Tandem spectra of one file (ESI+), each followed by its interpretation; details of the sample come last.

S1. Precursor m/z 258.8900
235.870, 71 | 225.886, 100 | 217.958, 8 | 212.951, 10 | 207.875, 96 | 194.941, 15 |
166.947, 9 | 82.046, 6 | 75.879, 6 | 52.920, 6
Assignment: Likely inorganic or metal-containing ion. (p = 0.80). Observed at 3.1 min.

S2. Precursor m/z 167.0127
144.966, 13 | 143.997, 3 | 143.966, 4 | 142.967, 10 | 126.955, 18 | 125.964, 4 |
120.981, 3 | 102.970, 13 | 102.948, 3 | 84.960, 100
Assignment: Likely inorganic or metal-containing ion. (p = 0.80). Observed at 2.9 min.

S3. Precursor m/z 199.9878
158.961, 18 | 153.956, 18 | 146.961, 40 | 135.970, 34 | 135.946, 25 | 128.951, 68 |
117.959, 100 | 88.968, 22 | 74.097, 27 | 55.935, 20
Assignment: Likely inorganic or metal-containing ion. (p = 0.80). Observed at 3.6 min.

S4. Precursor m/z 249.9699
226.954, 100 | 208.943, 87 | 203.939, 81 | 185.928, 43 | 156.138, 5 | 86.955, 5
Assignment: Likely inorganic or metal-containing ion. (p = 0.80). Observed at 2.8 min.

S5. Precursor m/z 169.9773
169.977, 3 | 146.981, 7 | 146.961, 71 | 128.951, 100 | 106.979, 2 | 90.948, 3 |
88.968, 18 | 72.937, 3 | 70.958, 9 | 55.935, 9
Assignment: Likely inorganic or metal-containing ion. (p = 0.80). Observed at 3.8 min.

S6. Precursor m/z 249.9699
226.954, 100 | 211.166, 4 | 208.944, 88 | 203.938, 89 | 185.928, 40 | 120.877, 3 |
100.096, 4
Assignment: Likely inorganic or metal-containing ion. (p = 0.80). Observed at 3.3 min.

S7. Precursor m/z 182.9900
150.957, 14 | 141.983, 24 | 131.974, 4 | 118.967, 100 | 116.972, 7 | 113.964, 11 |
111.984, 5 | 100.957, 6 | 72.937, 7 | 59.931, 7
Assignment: Likely inorganic or metal-containing ion. (p = 0.80). Observed at 3.1 min.

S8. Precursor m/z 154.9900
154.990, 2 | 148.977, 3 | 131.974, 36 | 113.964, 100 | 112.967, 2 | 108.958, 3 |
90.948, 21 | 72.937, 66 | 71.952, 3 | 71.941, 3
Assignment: Likely inorganic or metal-containing ion. (p = 0.80). Observed at 3.7 min.

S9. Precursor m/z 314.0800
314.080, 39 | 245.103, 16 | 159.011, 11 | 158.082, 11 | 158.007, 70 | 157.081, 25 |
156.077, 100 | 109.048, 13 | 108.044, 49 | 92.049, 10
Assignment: No annotation. Observed at 3.6 min.

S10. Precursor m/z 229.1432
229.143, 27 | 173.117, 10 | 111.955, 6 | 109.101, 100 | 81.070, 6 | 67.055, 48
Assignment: Likely formula C12H20O4 ([M+H]+, ion C12H21O4+). (p = 0.74). Observed at 3.2 min.
Candidates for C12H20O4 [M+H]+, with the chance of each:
- [4-(acetyloxymethyl)cyclohexyl]methyl acetate, CC(=O)OCC1CCC(COC(C)=O)CC1 (7%)
- CCOC(=O)C(C)CC=CCC(C)C(=O)O (in silico) (3%)
- other (90%)
Peak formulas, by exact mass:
- 229.143 = C12H21O4+ (precursor)
- 173.117 = C9H17O3+ (C3H4O lost)
- 109.101 = C8H13+
- 81.070 = C6H9+
- 67.055 = C5H7+

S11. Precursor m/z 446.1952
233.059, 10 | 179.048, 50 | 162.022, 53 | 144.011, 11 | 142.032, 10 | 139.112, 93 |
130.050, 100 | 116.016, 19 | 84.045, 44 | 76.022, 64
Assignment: Likely formula C19H31N3O7S ([M+H]+, ion C19H32N3O7S+). Class: Carboxylic acids and derivatives. (p = 0.80). Observed at 2.8 min.
Candidates, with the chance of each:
- GSHNA, CCCCCC1OC(O)CC1SCC(NC(=O)CCC(N)C(=O)O)C(=O)NCC(=O)O as [M+H-H2O]+ (6%)
- CCCCC=CC(CC=O)SCC(NC(=O)CCC(N)C(=O)O)C(=O)NCC(=O)O as [M+H]+ (4%)
- 4-hydroxynonenal glutathione, CCCCCC(O)C(CC=O)SCC(NC(=O)CCC(N)C(=O)O)C(=O)NCC(=O)O as [M+H-H2O]+ (3%)
- other (87%)
Peak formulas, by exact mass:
- 162.022 = C5H8NO3S+
- 144.011 = C5H6NO2S+
- 142.032 = C6H8NOS+
- 139.112 = C9H15O+
- 130.050 = C5H8NO3+
- 116.016 = C4H6NOS+
- 84.045 = C4H6NO+
- 76.022 = C2H6NS+

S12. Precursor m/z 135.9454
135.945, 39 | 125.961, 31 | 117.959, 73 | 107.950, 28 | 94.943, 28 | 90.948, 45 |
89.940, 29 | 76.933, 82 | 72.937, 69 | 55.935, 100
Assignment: Likely inorganic or metal-containing ion. (p = 0.80). Observed at 3.3 min.

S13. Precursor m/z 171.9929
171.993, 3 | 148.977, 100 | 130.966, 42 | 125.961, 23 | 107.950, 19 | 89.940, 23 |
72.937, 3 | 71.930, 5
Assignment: Likely inorganic or metal-containing ion. (p = 0.80). Observed at 3.3 min.

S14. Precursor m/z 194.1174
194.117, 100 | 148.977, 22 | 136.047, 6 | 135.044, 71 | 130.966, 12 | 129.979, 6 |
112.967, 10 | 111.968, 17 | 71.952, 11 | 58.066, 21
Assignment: Tentatively (4-carboxyphenyl)methyl-trimethylazanium, C[N+](C)(C)Cc1ccc(C(=O)O)cc1 (C11H16NO2, [M]+). (p = 0.53). Observed at 2.9 min.
Candidates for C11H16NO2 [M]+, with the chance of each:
- (4-carboxyphenyl)methyl-trimethylazanium, C[N+](C)(C)Cc1ccc(C(=O)O)cc1 (53%)
- other (47%)
Peak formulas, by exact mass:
- 194.117 = C11H16NO2+ (precursor)
- 135.044 = C8H7O2+ (C3H9N lost)
- 58.066 = C3H8N+

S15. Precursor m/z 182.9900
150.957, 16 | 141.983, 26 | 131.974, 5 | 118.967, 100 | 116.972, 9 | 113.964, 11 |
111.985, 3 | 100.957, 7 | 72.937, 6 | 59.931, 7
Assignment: Likely inorganic or metal-containing ion. (p = 0.80). Observed at 3.6 min.

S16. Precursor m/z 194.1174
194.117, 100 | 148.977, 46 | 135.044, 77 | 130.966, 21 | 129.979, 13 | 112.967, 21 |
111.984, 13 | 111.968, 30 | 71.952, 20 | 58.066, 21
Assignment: Tentatively (4-carboxyphenyl)methyl-trimethylazanium, C[N+](C)(C)Cc1ccc(C(=O)O)cc1 (C11H16NO2, [M]+). Observed at 3.4 min.

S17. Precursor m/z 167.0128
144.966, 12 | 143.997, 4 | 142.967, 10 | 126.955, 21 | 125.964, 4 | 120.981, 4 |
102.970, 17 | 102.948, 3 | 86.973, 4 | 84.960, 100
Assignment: Likely inorganic or metal-containing ion. (p = 0.80). Observed at 3.4 min.

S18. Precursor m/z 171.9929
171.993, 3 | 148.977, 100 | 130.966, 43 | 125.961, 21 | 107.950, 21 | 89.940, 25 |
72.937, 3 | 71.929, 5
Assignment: Likely inorganic or metal-containing ion. (p = 0.80). Observed at 2.8 min.

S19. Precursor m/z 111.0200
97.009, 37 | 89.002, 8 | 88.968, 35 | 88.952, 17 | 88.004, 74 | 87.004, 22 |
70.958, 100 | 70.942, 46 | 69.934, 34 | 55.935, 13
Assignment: Likely inorganic or metal-containing ion. This scan alone may not settle the call. (p = 0.78). Observed at 3.0 min.

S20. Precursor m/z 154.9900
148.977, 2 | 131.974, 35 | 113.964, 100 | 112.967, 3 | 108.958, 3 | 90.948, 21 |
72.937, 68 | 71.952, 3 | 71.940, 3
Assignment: Likely inorganic or metal-containing ion. (p = 0.80). Observed at 3.2 min.

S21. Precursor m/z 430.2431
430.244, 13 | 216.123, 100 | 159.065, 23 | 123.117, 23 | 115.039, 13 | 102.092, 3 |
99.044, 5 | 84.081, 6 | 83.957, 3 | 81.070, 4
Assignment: [M+H]+ of C21H35NO8, probably COC(=O)CCC(=O)OCCN1C(C)(C)CC(OC(=O)CCC(=O)OC)CC1(C)C. Class: Carboxylic acids and derivatives. (p = 0.77). Observed at 3.1 min.
Candidates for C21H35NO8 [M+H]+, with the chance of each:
- COC(=O)CCC(=O)OCCN1C(C)(C)CC(OC(=O)CCC(=O)OC)CC1(C)C (77%)
- other (23%)
Peak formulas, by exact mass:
- 430.244 = C21H36NO8+ (precursor)
- 216.123 = C10H18NO4+
- 159.065 = C7H11O4+
- 123.117 = C9H15+
- 115.039 = C5H7O3+
- 99.044 = C5H7O2+
- 84.081 = C5H10N+ tetrahydropyridinium (piperidine type)
- 81.070 = C6H9+

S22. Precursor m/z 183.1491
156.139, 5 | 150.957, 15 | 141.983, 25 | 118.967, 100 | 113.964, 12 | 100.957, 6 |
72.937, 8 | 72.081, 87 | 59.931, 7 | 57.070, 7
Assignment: Tentative composition C10H19N2O+. Some main peaks are unassigned, so the spectrum may be mixed. Observed at 3.3 min.

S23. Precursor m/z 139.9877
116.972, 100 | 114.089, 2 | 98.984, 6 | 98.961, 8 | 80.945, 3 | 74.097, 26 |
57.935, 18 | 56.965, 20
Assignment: Likely inorganic or metal-containing ion. (p = 0.80). Observed at 2.8 min.

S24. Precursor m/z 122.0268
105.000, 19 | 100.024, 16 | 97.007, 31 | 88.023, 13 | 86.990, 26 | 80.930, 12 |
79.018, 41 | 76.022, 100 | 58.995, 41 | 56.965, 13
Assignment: Neutral losses: NH3 to 105.000, H2O + NH3 to 86.990, CH2O2 to 76.022. Observed at 3.0 min.

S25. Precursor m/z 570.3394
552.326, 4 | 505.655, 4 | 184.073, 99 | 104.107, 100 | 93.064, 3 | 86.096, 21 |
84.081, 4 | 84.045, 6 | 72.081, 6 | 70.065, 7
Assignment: Tentatively the lipid LPC 18:1;O3 (C26H52NO10P, [M+H]+). (p = 0.94). Observed at 3.7 min.
Peak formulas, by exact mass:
- 184.073 = C5H15NO4P+
- 104.107 = C5H14NO+
- 86.096 = C5H12N+
- 84.081 = C5H10N+
- 84.045 = C4H6NO+
- 72.081 = C4H10N+
- 70.065 = C4H8N+

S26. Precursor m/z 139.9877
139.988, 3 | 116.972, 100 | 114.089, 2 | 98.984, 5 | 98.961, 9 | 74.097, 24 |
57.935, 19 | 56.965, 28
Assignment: Likely inorganic or metal-containing ion. (p = 0.80). Observed at 3.4 min.

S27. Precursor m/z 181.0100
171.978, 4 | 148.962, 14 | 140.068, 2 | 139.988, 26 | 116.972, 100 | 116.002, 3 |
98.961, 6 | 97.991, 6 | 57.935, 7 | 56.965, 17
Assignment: Likely inorganic or metal-containing ion. (p = 0.80). Observed at 3.7 min.

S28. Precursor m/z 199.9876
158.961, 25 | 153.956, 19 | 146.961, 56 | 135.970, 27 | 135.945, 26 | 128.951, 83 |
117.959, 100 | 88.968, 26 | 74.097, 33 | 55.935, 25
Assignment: Likely inorganic or metal-containing ion. (p = 0.80). Observed at 3.1 min.

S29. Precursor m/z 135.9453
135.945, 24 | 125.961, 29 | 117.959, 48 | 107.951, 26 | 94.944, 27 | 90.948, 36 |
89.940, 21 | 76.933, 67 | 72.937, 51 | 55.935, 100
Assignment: Likely inorganic or metal-containing ion. (p = 0.80). Observed at 2.7 min.

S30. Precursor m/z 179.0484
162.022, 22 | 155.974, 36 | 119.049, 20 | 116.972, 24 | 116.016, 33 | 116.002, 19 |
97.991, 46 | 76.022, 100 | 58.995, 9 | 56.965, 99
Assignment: [M+H]+ of C5H10N2O3S; probably Cys-gly, NC(CS)C(=O)NCC(=O)O or a near isomer. Class: Carboxylic acids and derivatives. (p = 0.76). Observed at 2.7 min.
Candidates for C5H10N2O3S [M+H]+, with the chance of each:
- Cys-gly, NC(CS)C(=O)NCC(=O)O (76%)
- other (24%)
Peak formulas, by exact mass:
- 162.022 = C5H8NO3S+ (NH3 lost)
- 116.016 = C4H6NOS+ (CH5NO2 lost)
- 76.022 = C2H6NS+
- 58.995 = C2H3S+

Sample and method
Species: Mus musculus
MS platform: Q Exactive
This injection: sex: female; method: C18 reverse phase, positive ESI, Q Exactive; extract: methanol-water (1:1); material: uterine cervix
Data set: ABX 3D Mouse Plates 17-21
Accession: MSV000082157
